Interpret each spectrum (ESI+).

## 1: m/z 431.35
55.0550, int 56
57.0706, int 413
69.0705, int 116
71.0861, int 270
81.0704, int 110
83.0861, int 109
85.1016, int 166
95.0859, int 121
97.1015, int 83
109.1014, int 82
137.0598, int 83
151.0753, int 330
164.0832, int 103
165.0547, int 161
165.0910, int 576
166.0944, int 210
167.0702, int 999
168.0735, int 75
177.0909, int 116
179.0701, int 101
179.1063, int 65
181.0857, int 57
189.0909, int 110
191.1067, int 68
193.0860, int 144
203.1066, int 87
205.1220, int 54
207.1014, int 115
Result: By mass alone: 95.0859 C7H11+, 85.1016 C6H13+, 81.0704 C6H9+, 71.0861 C5H11+, 69.0705 C5H9+. Eluted at 9.0 min.

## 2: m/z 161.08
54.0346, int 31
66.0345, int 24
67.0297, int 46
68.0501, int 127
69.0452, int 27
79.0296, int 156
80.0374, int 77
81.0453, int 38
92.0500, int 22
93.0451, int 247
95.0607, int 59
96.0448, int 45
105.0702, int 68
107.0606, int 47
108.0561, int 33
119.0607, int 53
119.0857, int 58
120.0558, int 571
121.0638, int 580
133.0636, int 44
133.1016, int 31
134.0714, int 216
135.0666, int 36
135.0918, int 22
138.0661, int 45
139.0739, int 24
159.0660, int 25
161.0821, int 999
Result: By mass alone: 107.0606 C6H7N2+, 95.0607 C5H7N2+, 93.0451 C5H5N2+, 79.0296 C4H3N2+, 68.0501 C4H6N+. Eluted at 9.0 min.

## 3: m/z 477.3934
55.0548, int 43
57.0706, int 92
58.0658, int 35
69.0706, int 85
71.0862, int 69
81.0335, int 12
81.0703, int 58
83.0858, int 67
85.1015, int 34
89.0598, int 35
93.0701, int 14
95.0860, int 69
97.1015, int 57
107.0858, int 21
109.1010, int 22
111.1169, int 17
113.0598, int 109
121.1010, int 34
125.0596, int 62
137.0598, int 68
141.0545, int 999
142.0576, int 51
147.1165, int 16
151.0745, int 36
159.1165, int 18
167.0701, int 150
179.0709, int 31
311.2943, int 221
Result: By mass alone: 141.0545 C7H9O3+, 113.0598 C6H9O2+, 95.0860 C7H11+, 69.0706 C5H9+, 57.0706 C4H9+. Eluted at 9.0 min.

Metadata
Source: Euphorbiaceae
Instrument: Q-Exactive Plus
Study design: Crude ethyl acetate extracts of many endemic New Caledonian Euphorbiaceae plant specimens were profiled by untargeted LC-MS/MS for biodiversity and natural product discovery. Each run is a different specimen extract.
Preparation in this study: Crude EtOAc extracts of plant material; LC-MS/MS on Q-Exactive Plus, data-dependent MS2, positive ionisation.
Material: plant crude extract
Method: Q-Exactive Plus, ddMS2, positive mode
Extract: ethyl acetate
Setting: New Caledonia
Data set: New Caledonian Euphorbiaceae part2
